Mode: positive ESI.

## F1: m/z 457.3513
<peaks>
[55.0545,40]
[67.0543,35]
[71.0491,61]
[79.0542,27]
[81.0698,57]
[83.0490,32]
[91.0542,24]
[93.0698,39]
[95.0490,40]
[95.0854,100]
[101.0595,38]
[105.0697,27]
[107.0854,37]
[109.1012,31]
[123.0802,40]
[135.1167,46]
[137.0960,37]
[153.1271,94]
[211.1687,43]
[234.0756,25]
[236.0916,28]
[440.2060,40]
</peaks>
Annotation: Ranked ion formulas (unconfirmed): C26H49O6+ (score 0.81, explains 91%). Top candidate: [M+H]+ of C26H48O6. Assuming C26H49O6+: fragment formulas: 211.1687 C13H23O2+, 153.1271 C10H17O+, 137.0960 C9H13O+, 135.1167 C10H15+, 123.0802 C8H11O+, 109.1012 C8H13+, 107.0854 C8H11+, 105.0697 C8H9+, 101.0595 C5H9O2+, 95.0854 C7H11+, 95.0490 C6H7O+, 93.0698 C7H9+, 91.0542 C7H7+, 83.0490 C5H7O+, 81.0698 C6H9+, 79.0542 C6H7+, 71.0491 C4H7O+, 67.0543 C5H7+, 55.0545 C4H7+. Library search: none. Retention 4.0 min.

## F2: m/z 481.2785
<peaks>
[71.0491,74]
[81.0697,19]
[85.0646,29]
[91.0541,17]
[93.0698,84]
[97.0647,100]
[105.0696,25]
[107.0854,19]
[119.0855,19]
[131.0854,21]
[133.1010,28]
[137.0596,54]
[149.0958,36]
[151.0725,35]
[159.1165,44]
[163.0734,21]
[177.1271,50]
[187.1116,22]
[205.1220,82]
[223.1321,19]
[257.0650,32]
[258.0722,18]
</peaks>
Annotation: Best ion formula, uncertain: C26H41O8+. Retention 3.5 min.
Peak assignments: 71.0491 C4H7O+; 81.0697 C6H9+; 85.0646 C5H9O+; 91.0541 C7H7+; 93.0698 C7H9+; 97.0647 C6H9O+; 105.0696 C8H9+; 107.0854 C8H11+; 119.0855 C9H11+; 131.0854 C10H11+; 133.1010 C10H13+; 137.0596 C8H9O2+; 149.0958 C10H13O+; 159.1165 C12H15+; 177.1271 C12H17O+; 187.1116 C13H15O+; 205.1220 C13H17O2+; 223.1321 C13H19O3+; 257.0650 C11H13O7+; 258.0722 C11H14O7+•

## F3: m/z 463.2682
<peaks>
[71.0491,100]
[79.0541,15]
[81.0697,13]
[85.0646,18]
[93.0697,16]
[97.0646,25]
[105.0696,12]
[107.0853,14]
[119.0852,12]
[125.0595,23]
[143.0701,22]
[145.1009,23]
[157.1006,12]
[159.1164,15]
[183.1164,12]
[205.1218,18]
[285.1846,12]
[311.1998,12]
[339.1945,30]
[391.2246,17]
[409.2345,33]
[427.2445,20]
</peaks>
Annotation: Best ion formula, uncertain: C26H39O7+. Retention 3.5 min.
Peak assignments: 71.0491 C4H7O+; 79.0541 C6H7+; 81.0697 C6H9+; 85.0646 C5H9O+; 93.0697 C7H9+; 97.0646 C6H9O+; 105.0696 C8H9+; 107.0853 C8H11+; 119.0852 C9H11+; 125.0595 C7H9O2+; 143.0701 C7H11O3+; 145.1009 C11H13+; 157.1006 C12H13+; 159.1164 C12H15+; 183.1164 C14H15+; 205.1218 C13H17O2+; 285.1846 C19H25O2+; 311.1998 C21H27O2+

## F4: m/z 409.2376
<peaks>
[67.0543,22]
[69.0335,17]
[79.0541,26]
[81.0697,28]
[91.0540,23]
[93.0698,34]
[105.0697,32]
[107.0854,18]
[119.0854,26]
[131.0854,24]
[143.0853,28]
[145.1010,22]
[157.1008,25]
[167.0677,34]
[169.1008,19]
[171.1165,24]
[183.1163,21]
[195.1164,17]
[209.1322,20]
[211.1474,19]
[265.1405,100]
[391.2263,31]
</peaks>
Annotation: Best ion formula, uncertain: C26H33O4+. Another ion of the same compound would help confirm this. Retention 3.4 min.
Peak assignments: 67.0543 C5H7+; 69.0335 C4H5O+; 79.0541 C6H7+; 81.0697 C6H9+; 91.0540 C7H7+; 93.0698 C7H9+; 105.0697 C8H9+; 107.0854 C8H11+; 119.0854 C9H11+; 131.0854 C10H11+; 143.0853 C11H11+; 145.1010 C11H13+; 157.1008 C12H13+; 169.1008 C13H13+; 171.1165 C13H15+; 183.1163 C14H15+; 195.1164 C15H15+; 209.1322 C16H17+; 211.1474 C16H19+; 391.2263 C26H31O3+ (H2O lost)

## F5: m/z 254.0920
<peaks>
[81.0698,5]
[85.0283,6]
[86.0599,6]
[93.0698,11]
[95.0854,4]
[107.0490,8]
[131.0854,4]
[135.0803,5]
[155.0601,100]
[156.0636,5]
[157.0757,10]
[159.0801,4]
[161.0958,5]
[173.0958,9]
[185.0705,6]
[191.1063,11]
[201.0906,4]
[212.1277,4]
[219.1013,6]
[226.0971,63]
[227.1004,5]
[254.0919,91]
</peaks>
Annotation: Mass differences fit CO to 226.0971. Fragments with one fitting formula: 157.0757 C10H9N2+, 107.0490 C7H7O+, 93.0698 C7H9+, 86.0599 C4H8NO+, 85.0283 C4H5O2+. Ranked ion formulas (unconfirmed): C14H12N3O2+ (score 0.48, explains 72%). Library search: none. Retention 3.9 min.

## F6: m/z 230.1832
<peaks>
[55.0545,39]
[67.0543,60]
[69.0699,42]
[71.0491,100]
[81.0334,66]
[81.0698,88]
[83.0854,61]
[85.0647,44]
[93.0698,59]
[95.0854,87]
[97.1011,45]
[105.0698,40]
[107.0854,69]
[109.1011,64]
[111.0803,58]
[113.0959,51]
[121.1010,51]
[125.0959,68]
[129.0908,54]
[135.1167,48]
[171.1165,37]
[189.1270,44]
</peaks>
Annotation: Formula: undetermined. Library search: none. Retention 3.8 min.

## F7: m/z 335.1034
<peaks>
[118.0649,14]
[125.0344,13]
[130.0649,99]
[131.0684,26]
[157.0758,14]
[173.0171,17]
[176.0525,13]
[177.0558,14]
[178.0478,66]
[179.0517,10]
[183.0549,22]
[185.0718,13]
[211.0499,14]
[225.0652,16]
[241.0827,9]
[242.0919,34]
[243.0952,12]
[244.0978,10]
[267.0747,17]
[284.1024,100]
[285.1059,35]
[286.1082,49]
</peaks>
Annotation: Fragments with one fitting formula: 157.0758 C10H9N2+, 130.0649 C9H8N+, 125.0344 C5H5N2O2+, 118.0649 C8H8N+. Formula: undetermined. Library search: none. Retention 3.7 min.

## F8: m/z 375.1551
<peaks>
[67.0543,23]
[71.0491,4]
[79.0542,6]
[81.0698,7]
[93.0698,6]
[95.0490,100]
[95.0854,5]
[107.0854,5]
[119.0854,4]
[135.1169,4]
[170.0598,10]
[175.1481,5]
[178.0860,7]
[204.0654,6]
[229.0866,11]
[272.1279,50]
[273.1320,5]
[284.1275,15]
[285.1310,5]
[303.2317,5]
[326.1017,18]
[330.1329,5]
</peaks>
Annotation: Fragments with one fitting formula: 107.0854 C8H11+, 95.0854 C7H11+, 95.0490 C6H7O+, 93.0698 C7H9+, 81.0698 C6H9+, 79.0542 C6H7+, 67.0543 C5H7+. Ranked ion formulas (unconfirmed): C19H23N2O6+ (score 0.15, explains 89%). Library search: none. Retention 3.9 min.

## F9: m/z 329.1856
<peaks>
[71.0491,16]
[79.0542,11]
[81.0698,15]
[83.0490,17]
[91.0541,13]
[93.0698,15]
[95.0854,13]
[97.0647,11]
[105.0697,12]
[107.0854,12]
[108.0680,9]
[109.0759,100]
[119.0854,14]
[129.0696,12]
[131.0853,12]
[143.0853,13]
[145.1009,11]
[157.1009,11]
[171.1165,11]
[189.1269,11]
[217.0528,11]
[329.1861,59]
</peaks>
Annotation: Ranked ion formulas (unconfirmed): C19H25N2O3+ (score 0.51, explains 96%). Top candidate: [M+H]+ of C19H24N2O3. Assuming C19H25N2O3+: assigned ions: 189.1269 C13H17O+, 171.1165 C13H15+, 157.1009 C12H13+, 145.1009 C11H13+, 143.0853 C11H11+, 131.0853 C10H11+, 129.0696 C10H9+, 119.0854 C9H11+, 109.0759 C6H9N2+, 107.0854 C8H11+, 105.0697 C8H9+, 97.0647 C6H9O+, 95.0854 C7H11+, 93.0698 C7H9+, 91.0541 C7H7+, 83.0490 C5H7O+, 81.0698 C6H9+, 79.0542 C6H7+, 71.0491 C4H7O+. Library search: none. Retention 3.5 min.

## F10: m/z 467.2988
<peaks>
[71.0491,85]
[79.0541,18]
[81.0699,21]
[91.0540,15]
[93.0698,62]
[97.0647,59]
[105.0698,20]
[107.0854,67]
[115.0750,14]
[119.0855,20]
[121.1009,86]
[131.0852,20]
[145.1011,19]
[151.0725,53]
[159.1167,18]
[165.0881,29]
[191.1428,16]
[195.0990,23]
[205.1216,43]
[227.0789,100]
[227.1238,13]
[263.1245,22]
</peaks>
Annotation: Best ion formula, uncertain: C26H43O7+. Retention 3.5 min.
Peak assignments: 71.0491 C4H7O+; 79.0541 C6H7+; 81.0699 C6H9+; 91.0540 C7H7+; 93.0698 C7H9+; 97.0647 C6H9O+; 105.0698 C8H9+; 107.0854 C8H11+; 115.0750 C6H11O2+; 119.0855 C9H11+; 131.0852 C10H11+; 145.1011 C11H13+; 159.1167 C12H15+; 191.1428 C13H19O+; 205.1216 C13H17O2+

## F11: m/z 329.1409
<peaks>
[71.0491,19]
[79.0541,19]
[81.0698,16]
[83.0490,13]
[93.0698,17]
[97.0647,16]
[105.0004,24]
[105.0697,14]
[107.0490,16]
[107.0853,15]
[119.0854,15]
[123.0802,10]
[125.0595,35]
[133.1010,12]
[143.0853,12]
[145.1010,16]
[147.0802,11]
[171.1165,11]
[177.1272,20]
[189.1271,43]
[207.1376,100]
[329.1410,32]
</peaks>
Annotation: Likely formula C16H24O5S ([M+H]+, ion C16H25O5S+). Retention 3.7 min.
Peak assignments: 71.0491 C4H7O+; 79.0541 C6H7+; 81.0698 C6H9+; 83.0490 C5H7O+; 93.0698 C7H9+; 97.0647 C6H9O+; 105.0004 C3H5O2S+; 105.0697 C8H9+; 107.0490 C7H7O+; 107.0853 C8H11+; 119.0854 C9H11+; 123.0802 C8H11O+; 125.0595 C7H9O2+; 133.1010 C10H13+; 143.0853 C11H11+; 145.1010 C11H13+; 147.0802 C10H11O+; 171.1165 C13H15+; 177.1272 C12H17O+; 189.1271 C13H17O+; 207.1376 C13H19O2+; 329.1410 precursor

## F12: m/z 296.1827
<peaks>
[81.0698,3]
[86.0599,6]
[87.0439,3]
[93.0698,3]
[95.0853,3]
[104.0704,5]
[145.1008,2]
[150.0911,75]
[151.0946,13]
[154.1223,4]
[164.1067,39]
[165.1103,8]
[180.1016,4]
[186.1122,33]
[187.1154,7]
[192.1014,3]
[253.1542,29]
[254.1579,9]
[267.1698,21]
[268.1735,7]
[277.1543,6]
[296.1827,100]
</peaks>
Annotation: Fragments with one fitting formula: 154.1223 C9H16NO+, 104.0704 C4H10NO2+, 86.0599 C4H8NO+. Formula: undetermined. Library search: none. Retention 3.6 min.

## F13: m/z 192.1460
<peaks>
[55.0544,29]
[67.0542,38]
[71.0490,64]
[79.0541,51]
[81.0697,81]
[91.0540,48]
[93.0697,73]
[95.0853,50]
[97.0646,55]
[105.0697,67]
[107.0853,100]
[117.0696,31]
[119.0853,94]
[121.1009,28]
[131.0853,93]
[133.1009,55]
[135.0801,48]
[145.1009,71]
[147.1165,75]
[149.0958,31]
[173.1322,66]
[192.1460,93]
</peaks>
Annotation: Composition C13H19O+; not identified further. The selected precursor is its M+1 isotope peak. Retention 3.7 min.

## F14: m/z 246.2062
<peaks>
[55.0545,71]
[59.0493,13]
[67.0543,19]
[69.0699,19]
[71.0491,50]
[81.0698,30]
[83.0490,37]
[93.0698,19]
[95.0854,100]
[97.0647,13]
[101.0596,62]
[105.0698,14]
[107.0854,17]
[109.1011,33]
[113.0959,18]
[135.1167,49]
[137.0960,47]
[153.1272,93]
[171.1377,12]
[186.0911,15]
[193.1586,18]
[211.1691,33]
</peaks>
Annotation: Likely formula C13H24O3 ([M+NH4]+, ion C13H28NO3+). Retention 4.0 min.
Peak assignments: 55.0545 C4H7+; 59.0493 C3H7O+; 67.0543 C5H7+; 69.0699 C5H9+; 71.0491 C4H7O+; 81.0698 C6H9+; 83.0490 C5H7O+; 93.0698 C7H9+; 95.0854 C7H11+; 97.0647 C6H9O+; 101.0596 C5H9O2+; 105.0698 C8H9+; 107.0854 C8H11+; 109.1011 C8H13+; 113.0959 C7H13O+; 135.1167 C10H15+; 153.1272 C10H17O+ (C3H11NO2 lost); 171.1377 C10H19O2+ (C3H9NO lost); 193.1586 C13H21O+ (2 H2O + NH3 lost); 211.1691 C13H23O2+ (H2O + NH3 lost)

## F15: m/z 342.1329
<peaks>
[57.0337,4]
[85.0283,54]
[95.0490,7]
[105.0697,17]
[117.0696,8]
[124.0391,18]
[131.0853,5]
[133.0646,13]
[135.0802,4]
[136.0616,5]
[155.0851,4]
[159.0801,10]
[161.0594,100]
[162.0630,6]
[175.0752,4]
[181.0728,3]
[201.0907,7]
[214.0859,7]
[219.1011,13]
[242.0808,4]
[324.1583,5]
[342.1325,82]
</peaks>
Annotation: Ranked ion formulas (unconfirmed): C19H20NO5+ (score 0.88, explains 90%). Assuming C19H20NO5+: fragment formulas: 219.1011 C13H15O3+, 214.0859 C13H12NO2+, 201.0907 C13H13O2+, 161.0594 C10H9O2+, 159.0801 C11H11O+, 155.0851 C12H11+, 133.0646 C9H9O+, 131.0853 C10H11+, 124.0391 C6H6NO2+, 117.0696 C9H9+, 105.0697 C8H9+, 95.0490 C6H7O+, 85.0283 C4H5O2+. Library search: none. Retention 3.6 min.

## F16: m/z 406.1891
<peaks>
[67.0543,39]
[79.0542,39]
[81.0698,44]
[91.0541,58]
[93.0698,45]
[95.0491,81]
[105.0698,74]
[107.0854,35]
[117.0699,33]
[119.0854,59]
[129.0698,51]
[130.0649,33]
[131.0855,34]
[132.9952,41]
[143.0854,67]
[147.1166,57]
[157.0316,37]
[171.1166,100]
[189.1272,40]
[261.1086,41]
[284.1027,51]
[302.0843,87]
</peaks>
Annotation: Fragments with one fitting formula: 171.1166 C13H15+, 147.1166 C11H15+, 143.0854 C11H11+, 131.0855 C10H11+, 130.0649 C9H8N+, 129.0698 C10H9+, 119.0854 C9H11+, 117.0699 C9H9+, 107.0854 C8H11+, 105.0698 C8H9+, 95.0491 C6H7O+, 93.0698 C7H9+, 91.0541 C7H7+, 81.0698 C6H9+, 79.0542 C6H7+, 67.0543 C5H7+. Formula: undetermined. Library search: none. Retention 3.9 min.

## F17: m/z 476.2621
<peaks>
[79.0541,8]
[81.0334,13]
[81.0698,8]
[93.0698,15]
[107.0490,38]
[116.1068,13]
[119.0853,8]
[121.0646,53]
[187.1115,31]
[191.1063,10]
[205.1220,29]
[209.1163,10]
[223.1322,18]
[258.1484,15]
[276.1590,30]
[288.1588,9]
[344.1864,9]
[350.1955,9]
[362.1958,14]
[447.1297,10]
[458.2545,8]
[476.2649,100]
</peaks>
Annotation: Best ion formula, uncertain: C26H38NO7+. A better scan would help confirm this. Retention 3.6 min.
Peak assignments: 79.0541 C6H7+; 81.0334 C5H5O+; 81.0698 C6H9+; 93.0698 C7H9+; 107.0490 C7H7O+; 116.1068 C6H14NO+; 119.0853 C9H11+; 121.0646 C8H9O+; 187.1115 C13H15O+; 191.1063 C12H15O2+; 205.1220 C13H17O2+; 209.1163 C12H17O3+; 223.1322 C13H19O3+; 258.1484 C16H20NO2+; 276.1590 C16H22NO3+; 288.1588 C17H22NO3+; 350.1955 C19H28NO5+; 362.1958 C20H28NO5+; 458.2545 C26H36NO6+ (H2O lost); 476.2649 precursor

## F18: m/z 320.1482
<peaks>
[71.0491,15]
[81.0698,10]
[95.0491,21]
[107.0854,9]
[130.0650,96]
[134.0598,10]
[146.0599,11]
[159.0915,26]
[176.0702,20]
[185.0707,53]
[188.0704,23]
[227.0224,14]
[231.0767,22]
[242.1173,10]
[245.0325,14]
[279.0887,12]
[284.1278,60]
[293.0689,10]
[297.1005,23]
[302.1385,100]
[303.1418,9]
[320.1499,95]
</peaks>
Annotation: Likely formula C17H21NO5 ([M+H]+, ion C17H22NO5+). Retention 3.8 min.
Peak assignments: 71.0491 C4H7O+; 81.0698 C6H9+; 95.0491 C6H7O+; 107.0854 C8H11+; 130.0650 C9H8N+; 134.0598 C8H8NO+; 146.0599 C9H8NO+; 176.0702 C10H10NO2+; 188.0704 C11H10NO2+; 242.1173 C15H16NO2+ (C2H6O3 lost); 284.1278 C17H18NO3+ (2 H2O lost); 302.1385 C17H20NO4+ (H2O lost); 320.1499 precursor

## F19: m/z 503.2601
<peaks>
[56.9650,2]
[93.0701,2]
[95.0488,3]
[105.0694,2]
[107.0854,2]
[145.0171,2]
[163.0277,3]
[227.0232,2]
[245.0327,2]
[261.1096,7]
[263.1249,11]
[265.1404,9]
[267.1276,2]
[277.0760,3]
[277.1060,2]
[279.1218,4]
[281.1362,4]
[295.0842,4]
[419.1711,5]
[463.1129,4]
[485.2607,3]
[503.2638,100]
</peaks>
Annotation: Fragments with one fitting formula: 107.0854 C8H11+, 105.0694 C8H9+, 95.0488 C6H7O+, 93.0701 C7H9+. Formula: undetermined. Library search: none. Retention 3.8 min.

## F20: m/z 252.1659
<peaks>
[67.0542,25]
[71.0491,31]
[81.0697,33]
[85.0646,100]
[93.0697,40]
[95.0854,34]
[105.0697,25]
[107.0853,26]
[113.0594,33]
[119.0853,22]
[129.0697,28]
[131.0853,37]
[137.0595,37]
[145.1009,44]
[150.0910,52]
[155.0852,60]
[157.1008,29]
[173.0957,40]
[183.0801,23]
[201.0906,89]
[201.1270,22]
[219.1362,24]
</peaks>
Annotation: Formula: undetermined. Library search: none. Retention 3.6 min.

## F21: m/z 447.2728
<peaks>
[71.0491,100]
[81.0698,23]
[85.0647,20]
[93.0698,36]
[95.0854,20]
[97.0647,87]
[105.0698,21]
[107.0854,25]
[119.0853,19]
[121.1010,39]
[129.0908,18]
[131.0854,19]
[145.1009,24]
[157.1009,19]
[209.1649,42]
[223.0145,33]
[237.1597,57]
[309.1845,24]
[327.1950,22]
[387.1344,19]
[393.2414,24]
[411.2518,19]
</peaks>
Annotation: Best ion formula, uncertain: C26H39O6+. Retention 3.5 min.
Peak assignments: 71.0491 C4H7O+; 81.0698 C6H9+; 85.0647 C5H9O+; 93.0698 C7H9+; 95.0854 C7H11+; 97.0647 C6H9O+; 105.0698 C8H9+; 107.0854 C8H11+; 119.0853 C9H11+; 129.0908 C7H13O2+; 131.0854 C10H11+; 145.1009 C11H13+; 157.1009 C12H13+; 327.1950 C21H27O3+; 393.2414 C26H33O3+ (3 H2O lost); 411.2518 C26H35O4+ (2 H2O lost)

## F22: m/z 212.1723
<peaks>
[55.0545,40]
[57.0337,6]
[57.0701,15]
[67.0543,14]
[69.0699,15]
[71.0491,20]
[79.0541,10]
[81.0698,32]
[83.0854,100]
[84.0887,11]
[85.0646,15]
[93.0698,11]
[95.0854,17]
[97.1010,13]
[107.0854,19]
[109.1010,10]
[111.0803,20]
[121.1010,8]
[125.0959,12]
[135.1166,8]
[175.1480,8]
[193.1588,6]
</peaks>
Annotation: Best ion formula, uncertain: C13H23O2+. The selected precursor is its M+1 isotope peak. Retention 3.8 min.

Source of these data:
Species: Alternaria
Mass spectrometer: Q Exactive
Material: fungal culture extract
Method: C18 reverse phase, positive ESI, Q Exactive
Extract: ethyl acetate
Time: 3 weeks
Study: Chemical and Genetic Fungal Diversity
